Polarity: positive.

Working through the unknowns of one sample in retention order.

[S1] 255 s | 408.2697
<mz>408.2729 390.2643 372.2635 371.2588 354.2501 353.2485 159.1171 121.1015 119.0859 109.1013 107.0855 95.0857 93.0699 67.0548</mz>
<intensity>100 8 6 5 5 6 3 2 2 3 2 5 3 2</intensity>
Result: Small ions: 159.1171 C12H15+, 121.1015 C9H13+, 119.0859 C9H11+, 109.1013 C8H13+, 107.0855 C8H11+, 95.0857 C7H11+, 93.0699 C7H9+, 67.0548 C5H7+. Formula: undetermined. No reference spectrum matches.

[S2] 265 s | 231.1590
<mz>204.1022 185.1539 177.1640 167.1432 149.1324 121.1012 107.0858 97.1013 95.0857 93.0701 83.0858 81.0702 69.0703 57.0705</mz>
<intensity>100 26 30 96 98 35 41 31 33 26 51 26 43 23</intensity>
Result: Ion C12H23O4+, likely [M+H]+ of C12H22O4; structure open. Confidence 0.96.
Candidates for C12H22O4 [M+H]+, with the chance of each: 39% Dodecanedioic acid, O=C(O)CCCCCCCCCCC(=O)O | 61% none of these
Peaks: m/z 185.1539 C11H21O2+ | m/z 167.1432 C11H19O+ | m/z 149.1324 C11H17+ | m/z 121.1012 C9H13+ | m/z 107.0858 C8H11+ | m/z 97.1013 C7H13+ | m/z 95.0857 C7H11+ | m/z 93.0701 C7H9+ | m/z 83.0858 C6H11+ | m/z 81.0702 C6H9+ | m/z 69.0703 C5H9+ | m/z 57.0705 C4H9+

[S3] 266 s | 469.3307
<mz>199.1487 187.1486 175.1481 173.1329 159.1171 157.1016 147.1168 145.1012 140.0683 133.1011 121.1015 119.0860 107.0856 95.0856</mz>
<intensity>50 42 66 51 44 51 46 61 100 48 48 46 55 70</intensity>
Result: Small ions: 173.1329 C13H17+, 159.1171 C12H15+, 157.1016 C12H13+, 147.1168 C11H15+, 145.1012 C11H13+, 133.1011 C10H13+, 121.1015 C9H13+, 119.0860 C9H11+, 107.0856 C8H11+, 95.0856 C7H11+. Formula: undetermined. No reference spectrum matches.

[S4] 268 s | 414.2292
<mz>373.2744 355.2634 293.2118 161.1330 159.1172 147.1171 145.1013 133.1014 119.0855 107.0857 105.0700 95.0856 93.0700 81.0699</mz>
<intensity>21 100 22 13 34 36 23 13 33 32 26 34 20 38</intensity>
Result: Small ions: 161.1330 C12H17+, 159.1172 C12H15+, 147.1171 C11H15+, 145.1013 C11H13+, 133.1014 C10H13+, 119.0855 C9H11+, 107.0857 C8H11+, 105.0700 C8H9+, 95.0856 C7H11+, 93.0700 C7H9+, 81.0699 C6H9+. Formula: undetermined. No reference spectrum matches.

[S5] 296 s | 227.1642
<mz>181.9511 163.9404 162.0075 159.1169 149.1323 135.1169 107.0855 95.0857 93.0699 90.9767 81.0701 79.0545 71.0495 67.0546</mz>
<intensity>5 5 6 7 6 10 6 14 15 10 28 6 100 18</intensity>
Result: Tentatively the lipid FA 12:2;O methyl ester (C13H22O3, [M+H]+). Confidence 0.58.
Peaks: m/z 159.1169 C12H15+ | m/z 149.1323 C11H17+ | m/z 135.1169 C10H15+ | m/z 107.0855 C8H11+ | m/z 95.0857 C7H11+ | m/z 93.0699 C7H9+ | m/z 81.0701 C6H9+ | m/z 79.0545 C6H7+ | m/z 71.0495 C4H7O+ | m/z 67.0546 C5H7+

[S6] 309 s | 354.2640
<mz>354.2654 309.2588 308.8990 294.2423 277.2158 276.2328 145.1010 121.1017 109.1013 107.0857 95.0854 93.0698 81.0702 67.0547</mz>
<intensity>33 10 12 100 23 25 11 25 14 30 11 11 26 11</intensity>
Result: Ion C20H36NO4+, likely [M+H]+ of C20H35NO4; structure open. Confidence 0.70.
Peaks: m/z 354.2654 C20H36NO4+ precursor | m/z 294.2423 C18H32NO2+ | m/z 277.2158 C18H29O2+ | m/z 276.2328 C18H30NO+ | m/z 145.1010 C11H13+ | m/z 121.1017 C9H13+ | m/z 109.1013 C8H13+ | m/z 107.0857 C8H11+ | m/z 95.0854 C7H11+ | m/z 93.0698 C7H9+ | m/z 81.0702 C6H9+ | m/z 67.0547 C5H7+

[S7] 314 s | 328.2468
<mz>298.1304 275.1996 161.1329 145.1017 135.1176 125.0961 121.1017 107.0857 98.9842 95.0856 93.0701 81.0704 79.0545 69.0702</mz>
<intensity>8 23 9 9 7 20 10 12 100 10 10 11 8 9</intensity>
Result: Ion C18H34NO4+, likely [M+NH4]+ of C18H30O4; structure open.

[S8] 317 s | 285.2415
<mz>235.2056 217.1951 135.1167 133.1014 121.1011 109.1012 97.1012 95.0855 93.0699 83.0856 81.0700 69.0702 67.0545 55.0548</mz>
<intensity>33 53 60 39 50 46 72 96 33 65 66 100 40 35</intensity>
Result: Composition C17H33O3+; not identified further. Class: Fatty Acyls. Confidence 1.00.
Peaks: m/z 235.2056 C16H27O+ | m/z 217.1951 C16H25+ | m/z 135.1167 C10H15+ | m/z 133.1014 C10H13+ | m/z 121.1011 C9H13+ | m/z 109.1012 C8H13+ | m/z 97.1012 C7H13+ | m/z 95.0855 C7H11+ | m/z 93.0699 C7H9+ | m/z 83.0856 C6H11+ | m/z 81.0700 C6H9+ | m/z 69.0702 C5H9+ | m/z 67.0545 C5H7+ | m/z 55.0548 C4H7+

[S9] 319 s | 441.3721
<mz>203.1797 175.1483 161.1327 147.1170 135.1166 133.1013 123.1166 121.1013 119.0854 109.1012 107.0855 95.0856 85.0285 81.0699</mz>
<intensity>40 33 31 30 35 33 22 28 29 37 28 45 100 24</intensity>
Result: Composition C30H49O2+; not identified further. This scan alone may not settle the call. Confidence 0.98.
Peaks: m/z 203.1797 C15H23+ | m/z 175.1483 C13H19+ | m/z 161.1327 C12H17+ | m/z 147.1170 C11H15+ | m/z 135.1166 C10H15+ | m/z 133.1013 C10H13+ | m/z 123.1166 C9H15+ | m/z 121.1013 C9H13+ | m/z 119.0854 C9H11+ | m/z 109.1012 C8H13+ | m/z 107.0855 C8H11+ | m/z 95.0856 C7H11+ | m/z 85.0285 C4H5O2+ | m/z 81.0699 C6H9+

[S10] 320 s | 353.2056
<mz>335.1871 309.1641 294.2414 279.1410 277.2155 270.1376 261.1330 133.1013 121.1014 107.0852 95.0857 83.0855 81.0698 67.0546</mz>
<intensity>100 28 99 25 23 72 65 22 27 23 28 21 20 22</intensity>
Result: Small ions: 133.1013 C10H13+, 121.1014 C9H13+, 107.0852 C8H11+, 95.0857 C7H11+, 83.0855 C6H11+, 81.0698 C6H9+, 67.0546 C5H7+. Formula: undetermined. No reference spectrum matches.

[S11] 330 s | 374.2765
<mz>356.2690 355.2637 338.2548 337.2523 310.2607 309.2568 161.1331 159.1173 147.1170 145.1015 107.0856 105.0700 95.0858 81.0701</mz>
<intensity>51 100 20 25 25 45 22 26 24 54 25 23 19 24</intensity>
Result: Composition C24H37O3+; not identified further. The selected precursor is its M+1 isotope peak. Confidence 0.93.

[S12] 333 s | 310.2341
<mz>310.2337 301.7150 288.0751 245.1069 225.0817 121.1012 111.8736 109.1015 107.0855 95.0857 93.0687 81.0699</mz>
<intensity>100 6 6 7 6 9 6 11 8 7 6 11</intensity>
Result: Likely Lauryl diethanolamide, CCCCCCCCCCCC(=O)N(CCO)CCO or a close isomer (C16H33NO3, [M+Na]+). Another ion of the same compound would help confirm this. Confidence 0.88.
Peaks: m/z 310.2337 C16H33NNaO3+ precursor | m/z 121.1012 C9H13+ | m/z 109.1015 C8H13+ | m/z 107.0855 C8H11+ | m/z 95.0857 C7H11+ | m/z 81.0699 C6H9+

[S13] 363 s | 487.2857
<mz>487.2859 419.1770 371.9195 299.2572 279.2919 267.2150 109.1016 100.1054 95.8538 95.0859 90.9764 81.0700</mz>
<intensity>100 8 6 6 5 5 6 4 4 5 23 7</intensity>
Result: Small ions: 109.1016 C8H13+, 95.0859 C7H11+, 81.0700 C6H9+. Formula: undetermined. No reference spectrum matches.

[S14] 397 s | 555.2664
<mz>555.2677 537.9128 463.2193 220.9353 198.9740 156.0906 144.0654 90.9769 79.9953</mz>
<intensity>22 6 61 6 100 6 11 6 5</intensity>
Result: Best ion formula, uncertain: C26H45NaO9P+. Another ion of the same compound would help confirm this. Much of the strong signal is not assigned to this ion.

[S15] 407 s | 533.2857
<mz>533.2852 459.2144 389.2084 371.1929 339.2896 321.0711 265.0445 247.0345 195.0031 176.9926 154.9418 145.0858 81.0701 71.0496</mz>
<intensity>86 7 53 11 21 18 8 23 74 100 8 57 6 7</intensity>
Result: Best ion formula, uncertain: C24H47NaO9P+.
Peaks: m/z 533.2852 C24H47NaO9P+ precursor | m/z 459.2144 C20H37NaO8P+ | m/z 339.2896 C21H39O3+ | m/z 321.0711 C10H19NaO8P+ | m/z 265.0445 C7H15NaO7P+ | m/z 247.0345 C7H13NaO6P+ | m/z 195.0031 C3H9NaO6P+ | m/z 176.9926 C3H7NaO5P+ | m/z 145.0858 C7H13O3+ | m/z 81.0701 C6H9+ | m/z 71.0496 C4H7O+

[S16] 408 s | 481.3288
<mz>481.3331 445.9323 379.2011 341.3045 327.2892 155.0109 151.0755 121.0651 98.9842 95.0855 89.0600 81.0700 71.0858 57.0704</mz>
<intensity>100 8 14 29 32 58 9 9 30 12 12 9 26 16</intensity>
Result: Small ions: 121.0651 C8H9O+, 95.0855 C7H11+, 89.0600 C4H9O2+, 81.0700 C6H9+, 71.0858 C5H11+, 57.0704 C4H9+. Often a marker: 89.0600 (polyethylene glycol unit); isomers are possible. Ranked ion formulas (unconfirmed): C29H46NaO4+ (86% of fragment height). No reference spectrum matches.

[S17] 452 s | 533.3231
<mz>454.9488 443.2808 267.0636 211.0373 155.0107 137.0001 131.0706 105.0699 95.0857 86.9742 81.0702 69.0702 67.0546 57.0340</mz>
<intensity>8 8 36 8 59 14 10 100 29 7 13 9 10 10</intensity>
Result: Best ion formula, uncertain: C27H50O8P+.
Peaks: m/z 443.2808 C27H39O5+ | m/z 211.0373 C6H12O6P+ | m/z 155.0107 C3H8O5P+ | m/z 137.0001 C3H6O4P+ | m/z 131.0706 C6H11O3+ | m/z 105.0699 C8H9+ | m/z 95.0857 C7H11+ | m/z 81.0702 C6H9+ | m/z 69.0702 C5H9+ | m/z 67.0546 C5H7+ | m/z 57.0340 C3H5O+
